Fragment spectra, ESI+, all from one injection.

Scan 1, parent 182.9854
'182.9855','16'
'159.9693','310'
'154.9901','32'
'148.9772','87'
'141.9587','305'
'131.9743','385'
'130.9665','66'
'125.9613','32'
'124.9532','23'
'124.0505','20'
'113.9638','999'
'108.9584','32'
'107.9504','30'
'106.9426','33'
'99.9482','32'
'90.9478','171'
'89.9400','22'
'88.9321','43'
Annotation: Reads as inorganic or metal-containing ion. (p = 0.80). Eluted at 271 s.

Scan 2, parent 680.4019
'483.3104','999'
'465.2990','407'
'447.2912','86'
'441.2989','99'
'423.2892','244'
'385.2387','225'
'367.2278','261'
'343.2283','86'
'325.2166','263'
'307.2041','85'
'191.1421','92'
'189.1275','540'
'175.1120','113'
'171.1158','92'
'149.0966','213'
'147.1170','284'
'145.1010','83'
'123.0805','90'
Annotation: Likely formula C36H54O11 ([M+NH4]+, ion C36H58NO11+). (p = 0.90). Eluted at 226 s.

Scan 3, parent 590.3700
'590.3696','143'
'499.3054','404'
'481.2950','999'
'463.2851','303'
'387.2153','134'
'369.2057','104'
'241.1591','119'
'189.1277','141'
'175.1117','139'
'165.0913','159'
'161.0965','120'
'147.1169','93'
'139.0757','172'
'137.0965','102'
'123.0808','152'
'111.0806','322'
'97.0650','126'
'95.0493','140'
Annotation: Losses from the precursor: C3H9NO2 to 499.3054. [M+NH4]+ of C33H48O8; best candidate, uncertain: CCC(=O)OC(C)(C)C=CC(=O)C(C)(O)C1C(O)CC2(C)C3CC=C4C(CC(O)C(=O)C4(C)C)C3(C)C(=O)CC12C. (p = 0.62). Eluted at 267 s.
Structure candidates for C33H48O8 [M+NH4]+, most likely first: 0.62 CCC(=O)OC(C)(C)C=CC(=O)C(C)(O)C1C(O)CC2(C)C3CC=C4C(CC(O)C(=O)C4(C)C)C3(C)C(=O)CC12C | 0.38 not listed

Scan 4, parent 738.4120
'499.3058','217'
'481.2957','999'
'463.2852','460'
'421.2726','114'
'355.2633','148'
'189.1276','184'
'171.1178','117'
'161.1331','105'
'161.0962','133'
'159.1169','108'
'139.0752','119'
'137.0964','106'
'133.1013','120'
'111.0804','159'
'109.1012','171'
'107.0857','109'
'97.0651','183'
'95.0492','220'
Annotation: By mass alone: 159.1169 C12H15+, 137.0964 C9H13O+, 133.1013 C10H13+, 111.0804 C7H11O+, 109.1012 C8H13+, 107.0857 C8H11+, 97.0651 C6H9O+, 95.0492 C6H7O+. Formula candidates: C44H56N3O7+ 0.09. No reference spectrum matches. Eluted at 231 s.

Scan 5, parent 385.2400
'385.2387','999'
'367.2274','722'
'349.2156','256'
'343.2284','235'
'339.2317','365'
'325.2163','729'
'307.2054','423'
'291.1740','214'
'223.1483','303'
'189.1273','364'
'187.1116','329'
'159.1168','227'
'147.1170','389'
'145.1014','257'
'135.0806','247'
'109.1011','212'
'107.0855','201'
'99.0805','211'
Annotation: Losses from the precursor: C2H2O to 343.2284. Peaks explained: 367.2274 C24H31O3+, 325.2163 C22H29O2+, 307.2054 C22H27O+. Tentative composition C24H33O4+. (p = 0.79). Eluted at 264 s.

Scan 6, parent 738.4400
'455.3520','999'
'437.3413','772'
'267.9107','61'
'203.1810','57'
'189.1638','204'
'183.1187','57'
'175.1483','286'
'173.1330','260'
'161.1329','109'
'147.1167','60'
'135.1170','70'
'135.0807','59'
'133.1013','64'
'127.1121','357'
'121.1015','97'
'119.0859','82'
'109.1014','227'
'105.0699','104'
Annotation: By mass alone: 173.1330 C13H17+, 161.1329 C12H17+, 135.1170 C10H15+, 127.1121 C8H15O+, 121.1015 C9H13+, 119.0859 C9H11+, 109.1014 C8H13+, 105.0699 C8H9+. No confident formula. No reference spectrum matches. Eluted at 276 s.

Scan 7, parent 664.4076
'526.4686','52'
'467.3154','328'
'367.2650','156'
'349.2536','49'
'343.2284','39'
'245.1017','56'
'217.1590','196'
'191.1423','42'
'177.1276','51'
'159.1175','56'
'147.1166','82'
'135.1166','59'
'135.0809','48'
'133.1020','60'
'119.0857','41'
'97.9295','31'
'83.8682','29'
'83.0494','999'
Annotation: Main product ions: 467.3154 C30H43O4+, 217.1590 C15H21O+, 83.0494 C5H7O+. Tentative composition C36H58NO10+. (p = 0.70). Eluted at 259 s.

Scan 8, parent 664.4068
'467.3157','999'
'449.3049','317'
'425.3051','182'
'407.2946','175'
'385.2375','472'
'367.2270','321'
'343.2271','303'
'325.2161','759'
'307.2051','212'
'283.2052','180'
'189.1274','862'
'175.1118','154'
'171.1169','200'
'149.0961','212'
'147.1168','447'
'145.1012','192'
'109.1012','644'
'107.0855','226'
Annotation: Assigned ions: 467.3157 C30H43O4+, 325.2161 C22H29O2+, 189.1274 C13H17O+. Likely formula C36H54O10 ([M+NH4]+, ion C36H58NO10+). Likely class: Steroids and steroid derivatives. (p = 0.89). Eluted at 249 s.
Structure candidates for C36H54O10 [M+NH4]+, most likely first: 0.12 CC(C)=CC1CC(C)(O)C2C(CC3(C)C4CC=C5C(CC(OC6OC(CO)C(O)C(O)C6O)C(=O)C5(C)C)C4(C)C(=O)CC23C)O1 (in silico) | 0.88 not listed

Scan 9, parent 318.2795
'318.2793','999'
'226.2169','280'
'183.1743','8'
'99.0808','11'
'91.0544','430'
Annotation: Likely formula C21H36NO ([M]+, ion C21H36NO+). Likely class: Benzene and substituted derivatives. (p = 0.87). Eluted at 255 s.
Structure candidates for C21H36NO [M]+, most likely first: 0.18 CCCCCCC(=O)CCCCC[N+](C)(C)Cc1ccccc1 (in silico) | 0.82 not listed

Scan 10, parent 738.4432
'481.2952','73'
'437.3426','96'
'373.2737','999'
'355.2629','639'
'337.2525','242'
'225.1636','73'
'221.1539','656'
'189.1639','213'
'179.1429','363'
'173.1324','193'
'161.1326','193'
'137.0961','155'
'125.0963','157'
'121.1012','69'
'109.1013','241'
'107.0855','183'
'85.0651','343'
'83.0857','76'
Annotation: Formula candidates: C39H64NO12+ 0.64. Assuming C39H64NO12+: fragments: 373.2737 C24H37O3+, 355.2629 C24H35O2+, 221.1539 C14H21O2+, 179.1429 C12H19O+. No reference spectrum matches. Eluted at 258 s.

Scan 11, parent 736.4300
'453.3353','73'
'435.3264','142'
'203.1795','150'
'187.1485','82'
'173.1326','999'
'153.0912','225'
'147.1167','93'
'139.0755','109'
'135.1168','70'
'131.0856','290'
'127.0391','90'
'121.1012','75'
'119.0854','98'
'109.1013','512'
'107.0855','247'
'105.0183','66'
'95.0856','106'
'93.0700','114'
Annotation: By mass alone: 173.1326 C13H17+, 147.1167 C11H15+, 131.0856 C10H11+, 119.0854 C9H11+, 109.1013 C8H13+, 107.0855 C8H11+, 95.0856 C7H11+, 93.0700 C7H9+. Formula candidates: C39H62NO12+ 0.11. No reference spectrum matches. Eluted at 278 s.

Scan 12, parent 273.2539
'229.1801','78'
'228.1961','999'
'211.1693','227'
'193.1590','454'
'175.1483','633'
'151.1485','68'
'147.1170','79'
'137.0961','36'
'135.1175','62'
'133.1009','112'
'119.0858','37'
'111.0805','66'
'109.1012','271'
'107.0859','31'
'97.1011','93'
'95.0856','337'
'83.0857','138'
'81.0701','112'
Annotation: Losses from the precursor: C2H7N to 228.1961. By mass alone: 151.1485 C11H19+, 109.1012 C8H13+, 97.1011 C7H13+, 95.0856 C7H11+, 83.0857 C6H11+, 81.0701 C6H9+. Formula candidates: C15H33N2O2+ 0.11. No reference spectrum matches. Eluted at 239 s.

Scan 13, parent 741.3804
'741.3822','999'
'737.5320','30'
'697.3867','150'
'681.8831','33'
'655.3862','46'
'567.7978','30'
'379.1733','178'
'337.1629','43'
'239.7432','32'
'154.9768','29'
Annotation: Tentative composition C39H58NaO12+. Another ion of the same compound would help confirm this. Eluted at 255 s.

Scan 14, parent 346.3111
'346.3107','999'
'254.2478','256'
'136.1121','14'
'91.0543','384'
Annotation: Likely formula C23H40NO ([M]+, ion C23H40NO+). (p = 0.89). Eluted at 284 s.
Structure candidates for C23H40NO [M]+, most likely first: 0.06 CC(=O)CCCCCCCCCCCC[N+](C)(C)Cc1ccccc1 | 0.04 CCCCCCCCCCCC(=O)CC[N+](C)(C)Cc1ccccc1 (in silico) | 0.03 CCCCCCCCC(=O)CCCCC[N+](C)(C)Cc1ccccc1 (in silico) | 0.87 not listed

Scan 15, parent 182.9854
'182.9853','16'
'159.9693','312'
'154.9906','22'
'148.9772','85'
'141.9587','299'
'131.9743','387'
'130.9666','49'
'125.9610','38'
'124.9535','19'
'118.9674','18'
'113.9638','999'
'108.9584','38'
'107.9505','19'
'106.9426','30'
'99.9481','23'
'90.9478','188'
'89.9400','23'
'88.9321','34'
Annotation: Reads as inorganic or metal-containing ion. (p = 0.80). Eluted at 276 s.

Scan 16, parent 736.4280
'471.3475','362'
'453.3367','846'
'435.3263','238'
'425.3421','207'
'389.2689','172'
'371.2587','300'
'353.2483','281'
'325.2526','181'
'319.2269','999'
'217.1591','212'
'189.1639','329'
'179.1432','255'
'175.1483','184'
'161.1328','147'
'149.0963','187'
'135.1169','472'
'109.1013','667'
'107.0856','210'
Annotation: Assigned ions: 453.3367 C30H45O3+, 319.2269 C20H31O3+. Likely formula C39H58O12 ([M+NH4]+, ion C39H62NO12+). (p = 0.87). Eluted at 254 s.

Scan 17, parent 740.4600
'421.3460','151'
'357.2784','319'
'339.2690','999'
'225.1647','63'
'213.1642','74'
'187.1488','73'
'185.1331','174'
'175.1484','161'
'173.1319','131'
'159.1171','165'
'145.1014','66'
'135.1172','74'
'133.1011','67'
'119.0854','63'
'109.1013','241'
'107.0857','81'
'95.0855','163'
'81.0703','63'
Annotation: Tentative composition C39H66NO12+. (p = 0.55). Eluted at 253 s.

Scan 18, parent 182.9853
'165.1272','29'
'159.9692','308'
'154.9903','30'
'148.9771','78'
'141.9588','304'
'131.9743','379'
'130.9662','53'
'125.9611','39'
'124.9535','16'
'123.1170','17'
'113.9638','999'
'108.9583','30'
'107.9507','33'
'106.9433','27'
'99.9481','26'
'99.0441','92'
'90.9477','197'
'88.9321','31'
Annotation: Reads as inorganic or metal-containing ion. (p = 0.80). Eluted at 264 s.

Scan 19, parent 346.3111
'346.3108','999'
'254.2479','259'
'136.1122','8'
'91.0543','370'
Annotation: Likely formula C23H40NO ([M]+, ion C23H40NO+). Likely class: Benzene and substituted derivatives. (p = 0.89). Eluted at 278 s.
Structure candidates for C23H40NO [M]+, most likely first: 0.06 CC(=O)CCCCCCCCCCCC[N+](C)(C)Cc1ccccc1 | 0.04 CCCCCCCCCCCC(=O)CC[N+](C)(C)Cc1ccccc1 (in silico) | 0.03 CCCCCCCCC(=O)CCCCC[N+](C)(C)Cc1ccccc1 (in silico) | 0.87 not listed

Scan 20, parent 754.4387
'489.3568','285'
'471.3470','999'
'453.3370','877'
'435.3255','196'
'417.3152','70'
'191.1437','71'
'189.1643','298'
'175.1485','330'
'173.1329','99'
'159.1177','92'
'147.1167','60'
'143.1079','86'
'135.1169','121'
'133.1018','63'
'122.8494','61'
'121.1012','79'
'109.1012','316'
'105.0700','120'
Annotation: Fragment formulas: 471.3470 C30H47O4+, 453.3370 C30H45O3+. Tentative composition C39H64NO13+. (p = 0.50). Eluted at 246 s.

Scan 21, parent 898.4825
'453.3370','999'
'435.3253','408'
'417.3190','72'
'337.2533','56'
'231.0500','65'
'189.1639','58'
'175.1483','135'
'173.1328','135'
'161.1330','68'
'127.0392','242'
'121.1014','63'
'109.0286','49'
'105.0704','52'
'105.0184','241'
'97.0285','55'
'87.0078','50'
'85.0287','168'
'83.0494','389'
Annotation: Peaks explained: 453.3370 C30H45O3+, 435.3253 C30H43O2+, 127.0392 C6H7O3+, 105.0184 C3H5O4+, 85.0287 C4H5O2+, 83.0494 C5H7O+. Likely formula C45H68O17 ([M+NH4]+, ion C45H72NO17+). (p = 0.82). Eluted at 240 s.

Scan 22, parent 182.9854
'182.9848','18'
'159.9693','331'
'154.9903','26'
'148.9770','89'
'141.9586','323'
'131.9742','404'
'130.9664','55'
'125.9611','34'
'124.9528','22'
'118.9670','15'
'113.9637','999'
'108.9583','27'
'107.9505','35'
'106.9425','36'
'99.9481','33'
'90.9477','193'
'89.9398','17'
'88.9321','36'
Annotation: Reads as inorganic or metal-containing ion. (p = 0.80). Eluted at 282 s.

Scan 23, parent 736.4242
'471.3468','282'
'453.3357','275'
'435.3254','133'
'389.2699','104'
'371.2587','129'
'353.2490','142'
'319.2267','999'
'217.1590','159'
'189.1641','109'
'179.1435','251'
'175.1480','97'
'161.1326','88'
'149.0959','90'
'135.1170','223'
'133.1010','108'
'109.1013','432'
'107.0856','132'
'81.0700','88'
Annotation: Likely formula C39H58O12 ([M+NH4]+, ion C39H62NO12+). (p = 0.87). Eluted at 258 s.

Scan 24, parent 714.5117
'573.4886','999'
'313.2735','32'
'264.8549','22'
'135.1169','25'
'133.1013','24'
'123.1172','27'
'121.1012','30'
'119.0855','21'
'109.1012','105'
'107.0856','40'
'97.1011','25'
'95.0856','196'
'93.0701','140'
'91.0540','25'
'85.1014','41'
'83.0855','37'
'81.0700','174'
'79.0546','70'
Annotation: By mass alone: 109.1012 C8H13+, 95.0856 C7H11+, 93.0701 C7H9+, 81.0700 C6H9+, 79.0546 C6H7+. Formula candidates: C46H68NO5+ 0.13. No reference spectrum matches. Eluted at 269 s.

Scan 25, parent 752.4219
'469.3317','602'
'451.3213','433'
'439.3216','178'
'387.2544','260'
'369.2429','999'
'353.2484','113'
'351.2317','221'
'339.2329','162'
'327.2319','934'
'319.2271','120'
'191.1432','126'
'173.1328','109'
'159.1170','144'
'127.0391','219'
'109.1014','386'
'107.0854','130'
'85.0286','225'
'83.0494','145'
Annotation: Likely formula C39H58O13 ([M+NH4]+, ion C39H62NO13+). Likely class: Steroids and steroid derivatives. This scan alone may not settle the call. (p = 0.86). Eluted at 238 s.

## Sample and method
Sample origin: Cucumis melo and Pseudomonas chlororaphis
Acquired on: Q Exactive
Preparation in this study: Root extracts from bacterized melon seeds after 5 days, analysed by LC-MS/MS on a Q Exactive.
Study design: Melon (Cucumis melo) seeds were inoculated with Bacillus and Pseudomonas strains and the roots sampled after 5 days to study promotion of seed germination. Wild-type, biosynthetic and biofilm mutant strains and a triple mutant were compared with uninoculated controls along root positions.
Time: 5 days
Setting: root position: inicio
Material: seed root
Treatment: Pseudomonas chlororaphis 1606
Project: Bacterized roots 3
Accession: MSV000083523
